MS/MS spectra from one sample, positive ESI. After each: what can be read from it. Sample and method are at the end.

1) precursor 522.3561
104.1113 : 244 | 155.0138 : 57 | 184.0752 : 999 (C12H10NO+) | 185.0804 : 27 | 219.2104 : 26 | 237.2223 : 44 (C16H29O+) | 341.3042 : 273 (C21H41O3+) | 385.1859 : 60 | 387.1885 : 26 | 421.2699 : 31 | 506.3571 : 54 | 522.3521 : 30 (C26H53NO7P+ (precursor))
Result: Tentative composition C26H53NO7P+. This scan alone may not settle the call. Estimated probability 0.85. It comes off at 457 s.

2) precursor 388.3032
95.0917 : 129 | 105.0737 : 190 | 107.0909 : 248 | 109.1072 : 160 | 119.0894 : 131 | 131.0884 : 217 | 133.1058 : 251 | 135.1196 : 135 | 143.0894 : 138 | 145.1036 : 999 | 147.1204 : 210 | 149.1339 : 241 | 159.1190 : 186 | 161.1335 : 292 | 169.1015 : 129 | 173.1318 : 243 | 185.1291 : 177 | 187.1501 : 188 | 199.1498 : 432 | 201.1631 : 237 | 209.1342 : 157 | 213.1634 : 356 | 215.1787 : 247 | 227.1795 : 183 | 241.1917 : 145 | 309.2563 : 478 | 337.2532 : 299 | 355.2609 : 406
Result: Fragments with one fitting formula: 169.1015 C13H13+, 161.1335 C12H17+, 149.1339 C11H17+. It comes off at 351 s.

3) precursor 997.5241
116.0752 : 111 | 136.0778 : 127 | 171.1128 : 47 (C8H15N2O2+) | 243.0881 : 52 | 300.1489 : 62 | 373.2664 : 66 | 416.3190 : 54 (C26H42NO3+) | 429.3229 : 45 | 431.3717 : 49 | 453.3349 : 59 | 464.2754 : 367 | 465.3016 : 71 | 471.3548 : 47 | 482.3024 : 97 | 486.2591 : 43 | 500.3191 : 131 | 502.3100 : 46 | 510.2569 : 999 | 511.2593 : 166 | 516.3051 : 45 | 551.2004 : 43 | 556.3189 : 43 | 556.3578 : 162 | 557.3470 : 77 | 569.3192 : 55 | 578.3547 : 54 | 591.3005 : 55 | 882.3109 : 45
Result: Tentative composition C52H74N6NaO12+. Another ion of the same compound would help confirm this. Estimated probability 0.74. It comes off at 342 s.

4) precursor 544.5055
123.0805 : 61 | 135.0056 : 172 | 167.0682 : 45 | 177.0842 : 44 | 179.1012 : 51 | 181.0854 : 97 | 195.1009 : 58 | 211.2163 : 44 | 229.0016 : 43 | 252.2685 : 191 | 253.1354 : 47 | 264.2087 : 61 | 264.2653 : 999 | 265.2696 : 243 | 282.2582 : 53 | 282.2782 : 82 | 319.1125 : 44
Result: Tentative composition C36H66NO2+. Another ion of the same compound would help confirm this. Some main peaks are unassigned, so the spectrum may be mixed. It comes off at 666 s.

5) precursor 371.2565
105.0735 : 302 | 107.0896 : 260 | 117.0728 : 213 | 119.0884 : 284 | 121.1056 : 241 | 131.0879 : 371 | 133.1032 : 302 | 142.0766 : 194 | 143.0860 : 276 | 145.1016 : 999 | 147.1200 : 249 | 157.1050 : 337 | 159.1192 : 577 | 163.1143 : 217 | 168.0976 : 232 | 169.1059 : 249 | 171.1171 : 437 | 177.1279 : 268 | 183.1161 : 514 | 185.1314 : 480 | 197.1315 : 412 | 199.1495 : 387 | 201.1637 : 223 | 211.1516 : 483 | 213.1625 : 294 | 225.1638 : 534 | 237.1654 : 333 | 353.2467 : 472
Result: Ion formula C24H35O3+; adduct and structure open. It comes off at 317 s.

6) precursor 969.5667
104.1106 : 32 | 155.0142 : 49 | 247.0569 : 27 | 313.2733 : 999 (C19H37O3+) | 314.2774 : 310 | 315.2862 : 20 | 341.3022 : 87 | 342.3085 : 29 | 393.2370 : 54 | 449.2627 : 128 | 450.2607 : 50 | 464.3157 : 24 | 467.2737 : 155 | 468.2719 : 22 | 482.3227 : 27 | 485.2909 : 37 | 522.3456 : 39 | 532.3315 : 24 | 544.3311 : 34 | 548.3688 : 25
Result: Likely the lipid LPG 16:0 (C22H45O9P, [2M+H]+). Another ion of the same compound would help confirm this. Estimated probability 0.71. It comes off at 420 s.

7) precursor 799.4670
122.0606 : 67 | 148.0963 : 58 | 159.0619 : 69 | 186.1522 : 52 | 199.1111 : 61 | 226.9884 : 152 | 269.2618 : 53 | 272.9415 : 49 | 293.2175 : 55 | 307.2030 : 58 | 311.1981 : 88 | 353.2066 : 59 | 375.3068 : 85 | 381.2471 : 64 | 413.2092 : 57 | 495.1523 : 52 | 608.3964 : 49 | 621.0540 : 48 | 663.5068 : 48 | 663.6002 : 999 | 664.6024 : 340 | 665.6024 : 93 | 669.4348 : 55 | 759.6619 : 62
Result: Fragments with one fitting formula: 148.0963 C6H14NO3+, 122.0606 C7H8NO+. It comes off at 692 s.

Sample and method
Organism: Mus musculus
Instrument: maXis 4G
Study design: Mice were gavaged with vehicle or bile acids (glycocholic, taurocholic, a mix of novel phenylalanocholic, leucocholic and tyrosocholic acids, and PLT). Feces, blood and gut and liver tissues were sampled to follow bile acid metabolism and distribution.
Treatment: glycocholic acid gavage
Extract: methanol-water (7:3)
Material: jejunum
Project: Bile acids gavage experiment
Keywords: bile acids, mice
MassIVE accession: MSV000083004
